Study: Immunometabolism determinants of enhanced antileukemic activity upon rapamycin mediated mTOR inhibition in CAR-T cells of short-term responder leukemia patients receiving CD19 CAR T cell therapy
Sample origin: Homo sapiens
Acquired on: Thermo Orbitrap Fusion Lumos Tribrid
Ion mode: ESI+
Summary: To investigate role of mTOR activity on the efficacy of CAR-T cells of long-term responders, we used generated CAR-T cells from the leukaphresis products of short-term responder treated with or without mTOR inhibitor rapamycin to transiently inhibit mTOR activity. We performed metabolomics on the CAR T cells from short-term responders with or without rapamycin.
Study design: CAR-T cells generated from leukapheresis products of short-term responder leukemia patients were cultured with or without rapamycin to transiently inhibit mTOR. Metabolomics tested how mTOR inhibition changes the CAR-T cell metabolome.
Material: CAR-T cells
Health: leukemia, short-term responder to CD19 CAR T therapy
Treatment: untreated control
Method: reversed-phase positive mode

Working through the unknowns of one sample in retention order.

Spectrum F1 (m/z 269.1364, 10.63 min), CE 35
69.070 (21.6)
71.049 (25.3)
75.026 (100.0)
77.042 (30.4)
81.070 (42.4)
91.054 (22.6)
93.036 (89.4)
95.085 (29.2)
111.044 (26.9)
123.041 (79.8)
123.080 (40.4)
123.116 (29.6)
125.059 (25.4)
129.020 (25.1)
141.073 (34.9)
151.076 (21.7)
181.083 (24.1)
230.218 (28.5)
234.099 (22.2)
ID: Precursor loses H2O + NH3 to 234.099. Fragments with one fitting formula: 125.059 C7H9O2+, 123.116 C9H15+, 123.080 C8H11O+, 111.044 C6H7O2+, 95.085 C7H11+, 91.054 C7H7+, 81.070 C6H9+, 71.049 C4H7O+, 69.070 C5H9+. Commonly read as 91.054 (benzyl or tropylium), though other structures fit.

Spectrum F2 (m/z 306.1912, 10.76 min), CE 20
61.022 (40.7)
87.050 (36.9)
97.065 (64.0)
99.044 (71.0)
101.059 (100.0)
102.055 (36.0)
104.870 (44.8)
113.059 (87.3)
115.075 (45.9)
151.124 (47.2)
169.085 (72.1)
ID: Tentative composition C14H28NO6+. Another ion of the same compound would help confirm this. Confidence 0.87.
Peak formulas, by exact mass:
- 97.065 C6H9O+
- 99.044 C5H7O2+
- 101.059 C5H9O2+
- 113.059 C6H9O2+
- 115.075 C6H11O2+

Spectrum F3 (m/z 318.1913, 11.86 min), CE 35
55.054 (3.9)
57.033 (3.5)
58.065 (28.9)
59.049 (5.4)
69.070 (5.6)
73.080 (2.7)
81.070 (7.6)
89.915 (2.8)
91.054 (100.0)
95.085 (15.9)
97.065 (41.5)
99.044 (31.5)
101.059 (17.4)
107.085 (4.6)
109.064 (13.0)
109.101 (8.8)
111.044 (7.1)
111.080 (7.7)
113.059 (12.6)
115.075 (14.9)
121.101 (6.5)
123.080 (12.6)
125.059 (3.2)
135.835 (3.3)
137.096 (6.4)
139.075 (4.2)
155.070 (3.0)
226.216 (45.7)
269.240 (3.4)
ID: Composition C15H28NO6+; not identified further. This scan alone may not settle the call. Confidence 0.96. The spectrum may be mixed.
Peak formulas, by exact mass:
- 59.049 C3H7O+
- 69.070 C5H9+
- 81.070 C6H9+
- 91.054 C7H7+
- 95.085 C7H11+
- 97.065 C6H9O+
- 99.044 C5H7O2+
- 101.059 C5H9O2+
- 107.085 C8H11+
- 109.064 C7H9O+
- 109.101 C8H13+
- 111.044 C6H7O2+
- 111.080 C7H11O+
- 113.059 C6H9O2+
- 115.075 C6H11O2+
- 121.101 C9H13+
- 123.080 C8H11O+
- 137.096 C9H13O+
- 139.075 C8H11O2+

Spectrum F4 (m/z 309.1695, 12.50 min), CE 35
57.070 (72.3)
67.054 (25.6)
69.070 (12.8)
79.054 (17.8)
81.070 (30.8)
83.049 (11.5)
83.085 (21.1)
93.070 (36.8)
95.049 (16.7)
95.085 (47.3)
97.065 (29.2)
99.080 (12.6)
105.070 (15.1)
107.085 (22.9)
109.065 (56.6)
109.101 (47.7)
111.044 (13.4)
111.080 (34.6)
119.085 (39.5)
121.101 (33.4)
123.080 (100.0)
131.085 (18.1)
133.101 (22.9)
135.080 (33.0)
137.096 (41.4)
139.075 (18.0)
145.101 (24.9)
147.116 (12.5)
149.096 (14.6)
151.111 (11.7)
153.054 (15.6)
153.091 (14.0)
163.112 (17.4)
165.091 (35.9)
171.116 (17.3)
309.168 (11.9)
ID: Tentative composition C17H25O5+. The call may need more than this one scan. Confidence 0.75. The spectrum may be mixed.
Peak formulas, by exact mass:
- 57.070 C4H9+
- 67.054 C5H7+
- 69.070 C5H9+
- 79.054 C6H7+
- 81.070 C6H9+
- 83.049 C5H7O+
- 83.085 C6H11+
- 93.070 C7H9+
- 95.049 C6H7O+
- 95.085 C7H11+
- 97.065 C6H9O+
- 99.080 C6H11O+
- 105.070 C8H9+
- 107.085 C8H11+
- 109.065 C7H9O+
- 109.101 C8H13+
- 111.044 C6H7O2+
- 111.080 C7H11O+
- 119.085 C9H11+
- 121.101 C9H13+
- 123.080 C8H11O+
- 131.085 C10H11+
- 133.101 C10H13+
- 135.080 C9H11O+
- 137.096 C9H13O+
- 139.075 C8H11O2+
- 145.101 C11H13+
- 147.116 C11H15+
- 149.096 C10H13O+
- 151.111 C10H15O+
- 153.054 C8H9O3+
- 153.091 C9H13O2+
- 163.112 C11H15O+
- 165.091 C10H13O2+
- 171.116 C13H15+
- 309.168 C17H25O5+ precursor

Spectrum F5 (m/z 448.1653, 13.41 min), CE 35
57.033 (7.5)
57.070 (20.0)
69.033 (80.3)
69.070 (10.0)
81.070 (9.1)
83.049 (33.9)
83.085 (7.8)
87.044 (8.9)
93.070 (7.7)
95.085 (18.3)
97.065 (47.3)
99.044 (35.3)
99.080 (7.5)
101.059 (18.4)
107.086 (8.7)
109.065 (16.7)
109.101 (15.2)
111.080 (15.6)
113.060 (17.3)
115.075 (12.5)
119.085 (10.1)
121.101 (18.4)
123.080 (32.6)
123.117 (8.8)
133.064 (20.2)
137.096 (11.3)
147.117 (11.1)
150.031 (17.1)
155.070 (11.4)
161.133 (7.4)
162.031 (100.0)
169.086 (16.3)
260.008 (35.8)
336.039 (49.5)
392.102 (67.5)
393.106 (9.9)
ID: Precursor loses C4H8 to 392.102. Tentative formulas, best first: C28H22N3O3+ (score 0.61, explains 95%). The first would be C28H21N3O3 as [M+H]+. Assuming C28H22N3O3+: fragment formulas: 392.102 C24H14N3O3+, 155.070 C8H11O3+, 133.064 C9H9O+, 123.080 C8H11O+, 119.085 C9H11+, 115.075 C6H11O2+, 113.060 C6H9O2+, 111.080 C7H11O+, 109.065 C7H9O+, 107.086 C8H11+, 101.059 C5H9O2+, 99.080 C6H11O+, 99.044 C5H7O2+, 97.065 C6H9O+, 95.085 C7H11+, 93.070 C7H9+, 87.044 C4H7O2+, 83.085 C6H11+, 83.049 C5H7O+, 81.070 C6H9+, 69.070 C5H9+, 69.033 C4H5O+, 57.070 C4H9+, 57.033 C3H5O+.

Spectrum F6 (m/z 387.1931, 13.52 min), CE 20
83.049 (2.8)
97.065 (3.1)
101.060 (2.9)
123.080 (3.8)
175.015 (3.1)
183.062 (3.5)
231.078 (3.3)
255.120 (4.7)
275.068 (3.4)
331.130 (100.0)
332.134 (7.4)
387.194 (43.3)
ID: Precursor loses C4H8 to 331.130. Tentative formulas, best first: C24H28NaO3+ (score 0.17, explains 80%).

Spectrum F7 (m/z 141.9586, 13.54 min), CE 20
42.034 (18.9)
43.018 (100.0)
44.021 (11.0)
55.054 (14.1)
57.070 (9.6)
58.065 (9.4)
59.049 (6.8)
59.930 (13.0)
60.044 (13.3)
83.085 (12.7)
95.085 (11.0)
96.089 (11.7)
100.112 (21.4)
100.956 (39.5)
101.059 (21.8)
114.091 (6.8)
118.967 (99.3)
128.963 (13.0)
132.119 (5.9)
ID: Likely metal adduct ion. Confidence 0.54.

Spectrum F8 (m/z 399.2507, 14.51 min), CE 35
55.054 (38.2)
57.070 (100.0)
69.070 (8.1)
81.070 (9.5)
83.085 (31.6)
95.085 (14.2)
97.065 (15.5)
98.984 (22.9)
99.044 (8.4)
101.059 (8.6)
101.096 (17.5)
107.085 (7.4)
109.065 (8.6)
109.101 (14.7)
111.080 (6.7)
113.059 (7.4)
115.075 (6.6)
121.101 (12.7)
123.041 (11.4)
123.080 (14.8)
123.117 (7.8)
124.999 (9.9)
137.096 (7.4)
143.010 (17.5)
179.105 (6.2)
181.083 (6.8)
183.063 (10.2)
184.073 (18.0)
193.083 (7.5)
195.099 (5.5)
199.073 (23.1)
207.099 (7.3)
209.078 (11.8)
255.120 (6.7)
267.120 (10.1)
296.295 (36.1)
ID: Likely Tri(butoxyethyl)phosphate, CCCCOCCOP(=O)(OCCOCCCC)OCCOCCCC (C18H39O7P, [M+H]+). Class: Organic phosphoric acids and derivatives. Confidence 0.80.
Structure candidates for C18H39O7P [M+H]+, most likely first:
- Tri(butoxyethyl)phosphate, CCCCOCCOP(=O)(OCCOCCCC)OCCOCCCC, p=0.80
- tris[2-(2-methylpropoxy)ethyl] phosphate, CC(C)COCCOP(=O)(OCCOCC(C)C)OCCOCC(C)C, p=0.09
- other, p=0.11
Peak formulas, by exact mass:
- 55.054 C4H7+
- 57.070 C4H9+ (*CCCC)
- 69.070 C5H9+
- 81.070 C6H9+
- 83.085 C6H11+
- 95.085 C7H11+
- 97.065 C6H9O+
- 98.984 H4O4P+
- 99.044 C5H7O2+
- 101.059 C5H9O2+
- 101.096 C6H13O+ (*CCOCCCC)
- 107.085 C8H11+
- 109.065 C7H9O+
- 109.101 C8H13+
- 111.080 C7H11O+
- 113.059 C6H9O2+
- 115.075 C6H11O2+
- 121.101 C9H13+
- 123.080 C8H11O+
- 123.117 C9H15+
- 124.999 C2H6O4P+
- 137.096 C9H13O+
- 143.010 C2H8O5P+
- 179.105 C11H15O2+
- 184.073 C9H12O4+•
- 199.073 C6H16O5P+

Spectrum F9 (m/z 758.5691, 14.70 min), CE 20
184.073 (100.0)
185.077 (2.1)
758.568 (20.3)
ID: Tentatively the lipid PC 34:2 (C42H80NO8P, [M+H]+). This scan alone may not settle the call. Confidence 0.50.
Peak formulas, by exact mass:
- 184.073 C5H15NO4P+
- 758.568 C42H81NO8P+ precursor

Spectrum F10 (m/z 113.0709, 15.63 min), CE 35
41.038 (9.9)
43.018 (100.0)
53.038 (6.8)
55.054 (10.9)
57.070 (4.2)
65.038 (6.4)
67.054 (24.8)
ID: Ion C5H9N2O+, likely [M+H]+ of C5H8N2O; structure open. Confidence 0.83.
Structure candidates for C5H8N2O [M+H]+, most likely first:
- 4,5-dimethyl-1,3-oxazol-2-amine, Cc1nc(N)oc1C, p=0.08
- CC(=O)CC1(C)N=N1 (in silico), p=0.06
- 1-(4,5-dihydro-1H-pyrazol-3-yl)ethanone, CC(=O)C1=NNCC1, p=0.03
- other, p=0.83
Peak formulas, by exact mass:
- 41.038 C3H5+ loss of C2H4N2O
- 43.018 C2H3O+ loss of C3H6N2
- 53.038 C4H5+ loss of CH4N2O
- 55.054 C4H7+ loss of CH2N2O
- 57.070 C4H9+ loss of CN2O

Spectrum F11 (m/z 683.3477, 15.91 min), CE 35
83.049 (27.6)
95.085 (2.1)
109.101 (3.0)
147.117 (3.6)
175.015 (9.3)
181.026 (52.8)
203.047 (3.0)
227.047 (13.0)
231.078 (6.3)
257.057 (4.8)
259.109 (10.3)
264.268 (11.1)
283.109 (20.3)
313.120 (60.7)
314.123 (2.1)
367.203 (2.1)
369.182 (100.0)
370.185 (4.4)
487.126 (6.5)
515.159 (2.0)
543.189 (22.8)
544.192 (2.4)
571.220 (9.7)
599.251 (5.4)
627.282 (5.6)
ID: Fragments with one fitting formula: 83.049 C5H7O+. Tentative formulas, best first: C25H56N4O15P+ (score 0.39, explains 100%).

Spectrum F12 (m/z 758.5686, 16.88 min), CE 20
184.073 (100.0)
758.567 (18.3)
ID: [M+H]+ of PC 34:2, C42H80NO8P. This scan alone may not settle the call. Confidence 0.91.
Peak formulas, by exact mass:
- 184.073 C5H15NO4P+
- 758.567 C42H81NO8P+ precursor

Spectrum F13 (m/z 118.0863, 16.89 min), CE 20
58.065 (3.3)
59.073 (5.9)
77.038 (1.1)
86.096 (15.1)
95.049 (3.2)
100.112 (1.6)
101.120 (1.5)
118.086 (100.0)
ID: Composition C5H12NO2+; not identified further.

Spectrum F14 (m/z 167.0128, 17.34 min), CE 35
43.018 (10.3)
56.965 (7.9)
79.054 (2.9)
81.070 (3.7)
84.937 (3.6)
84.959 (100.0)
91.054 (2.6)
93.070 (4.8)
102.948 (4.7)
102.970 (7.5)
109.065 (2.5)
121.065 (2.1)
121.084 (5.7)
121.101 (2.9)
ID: Probably not a sample metabolite as such: calcium adduct ion, CaC5H7N2O2+. Confidence 0.76.

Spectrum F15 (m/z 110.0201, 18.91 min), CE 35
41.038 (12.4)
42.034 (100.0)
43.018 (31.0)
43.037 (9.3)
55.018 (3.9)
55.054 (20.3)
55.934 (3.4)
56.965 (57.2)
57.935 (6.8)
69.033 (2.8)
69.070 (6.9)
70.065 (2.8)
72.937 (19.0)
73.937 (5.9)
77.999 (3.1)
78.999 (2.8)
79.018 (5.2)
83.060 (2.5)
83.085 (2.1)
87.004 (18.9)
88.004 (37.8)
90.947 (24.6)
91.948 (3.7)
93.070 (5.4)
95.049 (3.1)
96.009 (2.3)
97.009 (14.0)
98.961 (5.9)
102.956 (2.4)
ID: Fragments with one fitting formula: 43.018 C2H3O+, 42.034 C2H4N+, 41.038 C3H5+.

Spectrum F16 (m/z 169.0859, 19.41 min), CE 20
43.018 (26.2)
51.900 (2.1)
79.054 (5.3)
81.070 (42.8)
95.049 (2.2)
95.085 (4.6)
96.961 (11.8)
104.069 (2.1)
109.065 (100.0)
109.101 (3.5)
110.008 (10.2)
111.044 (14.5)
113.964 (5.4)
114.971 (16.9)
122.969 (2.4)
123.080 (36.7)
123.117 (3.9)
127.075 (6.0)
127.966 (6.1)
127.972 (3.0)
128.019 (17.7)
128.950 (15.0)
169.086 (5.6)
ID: Ion C9H13O3+, likely [M+H]+ of C9H12O3; structure open. Confidence 0.82.
Structure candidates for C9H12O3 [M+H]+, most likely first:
- 3-methyl-2-(3-oxobutyl)-2H-furan-5-one, CC(=O)CCC1OC(=O)C=C1C, p=0.27
- 3,5-dimethyl-5-(2-oxopropyl)furan-2-one, CC(=O)CC1(C)C=C(C)C(=O)O1, p=0.14
- CC(=O)CCC1=C(C)COC1=O (in silico), p=0.05
- other, p=0.54
Peak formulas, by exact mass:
- 43.018 C2H3O+
- 79.054 C6H7+ loss of C3H6O3
- 81.070 C6H9+ loss of C3H4O3
- 95.085 C7H11+ loss of C2H2O3
- 109.065 C7H9O+ loss of C2H4O2
- 111.044 C6H7O2+ loss of C3H6O
- 123.080 C8H11O+ loss of CH2O2
- 127.075 C7H11O2+ loss of C2H2O
- 169.086 C9H13O3+ precursor

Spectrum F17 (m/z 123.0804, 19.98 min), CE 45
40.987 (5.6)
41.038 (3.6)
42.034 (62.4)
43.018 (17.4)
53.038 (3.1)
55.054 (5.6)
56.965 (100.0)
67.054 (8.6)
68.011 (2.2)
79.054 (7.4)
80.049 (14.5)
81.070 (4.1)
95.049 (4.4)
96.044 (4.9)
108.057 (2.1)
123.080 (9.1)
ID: Ion C8H11O+, likely [M+H]+ of C8H10O; structure open. Much of the strong signal is not assigned to this ion. The spectrum may be mixed.
